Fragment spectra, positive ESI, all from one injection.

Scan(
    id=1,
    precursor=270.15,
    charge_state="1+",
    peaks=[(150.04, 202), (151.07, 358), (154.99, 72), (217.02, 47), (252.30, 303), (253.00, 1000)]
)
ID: Tentative composition C10H24NO7+. This spectrum alone may not be enough to confirm it. RT = 769 s CE 35.

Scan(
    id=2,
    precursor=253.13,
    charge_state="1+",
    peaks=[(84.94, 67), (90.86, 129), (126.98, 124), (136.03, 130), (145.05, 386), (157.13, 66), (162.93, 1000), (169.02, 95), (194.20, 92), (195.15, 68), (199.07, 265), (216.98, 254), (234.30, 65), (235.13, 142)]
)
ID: Tentative composition C10H21O7+. This spectrum alone may not be enough to confirm it. RT = 779 s CE 35.

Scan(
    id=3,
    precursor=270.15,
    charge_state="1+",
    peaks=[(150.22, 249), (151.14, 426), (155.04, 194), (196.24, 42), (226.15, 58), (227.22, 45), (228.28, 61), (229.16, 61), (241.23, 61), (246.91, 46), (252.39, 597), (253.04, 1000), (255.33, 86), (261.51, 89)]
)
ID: Tentative composition C10H24NO7+. This spectrum alone may not be enough to confirm it. RT = 771 s CE 35.

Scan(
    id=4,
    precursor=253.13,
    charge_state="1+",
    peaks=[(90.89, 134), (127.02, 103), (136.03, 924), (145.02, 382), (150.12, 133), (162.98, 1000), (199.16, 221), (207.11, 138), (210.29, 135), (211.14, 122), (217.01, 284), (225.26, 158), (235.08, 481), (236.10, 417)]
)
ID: Tentative composition C11H17N4O3+. This spectrum alone may not be enough to confirm it. RT = 775 s CE 35.

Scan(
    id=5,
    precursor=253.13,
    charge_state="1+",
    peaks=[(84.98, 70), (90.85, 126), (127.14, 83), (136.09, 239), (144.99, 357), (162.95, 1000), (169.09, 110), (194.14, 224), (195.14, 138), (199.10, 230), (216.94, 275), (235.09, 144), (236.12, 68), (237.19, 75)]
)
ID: Tentative composition C10H21O7+. This spectrum alone may not be enough to confirm it. RT = 777 s CE 35.

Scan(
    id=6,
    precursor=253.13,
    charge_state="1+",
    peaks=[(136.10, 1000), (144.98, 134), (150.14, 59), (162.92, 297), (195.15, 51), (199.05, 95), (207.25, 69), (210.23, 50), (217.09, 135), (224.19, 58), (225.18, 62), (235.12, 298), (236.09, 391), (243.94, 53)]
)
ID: Tentative composition C11H17N4O3+. This spectrum alone may not be enough to confirm it. RT = 770 s CE 35.
Chance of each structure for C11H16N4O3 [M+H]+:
- Histidylproline, NC(Cc1c[nH]cn1)C(=O)N1CCCC1C(=O)O: 0.11
- not listed: 0.89

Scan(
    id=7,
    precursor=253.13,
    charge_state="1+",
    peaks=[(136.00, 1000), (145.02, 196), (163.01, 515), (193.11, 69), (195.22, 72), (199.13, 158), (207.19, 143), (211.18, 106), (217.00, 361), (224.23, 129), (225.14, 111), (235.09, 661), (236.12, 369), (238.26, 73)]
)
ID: Tentative composition C10H21O7+. This spectrum alone may not be enough to confirm it. RT = 769 s CE 35.

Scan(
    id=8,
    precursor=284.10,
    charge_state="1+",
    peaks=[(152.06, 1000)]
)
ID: Tentative composition C10H14N5O5+. This spectrum alone may not be enough to confirm it. RT = 773 s CE 35.

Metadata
Listed for the study as a whole: Medicago truncatula, blank sample
Mass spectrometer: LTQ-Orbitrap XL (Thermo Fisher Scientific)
Sample: treatment: 18O-labeled; tissue: shoot; organism: Medicago truncatula
Data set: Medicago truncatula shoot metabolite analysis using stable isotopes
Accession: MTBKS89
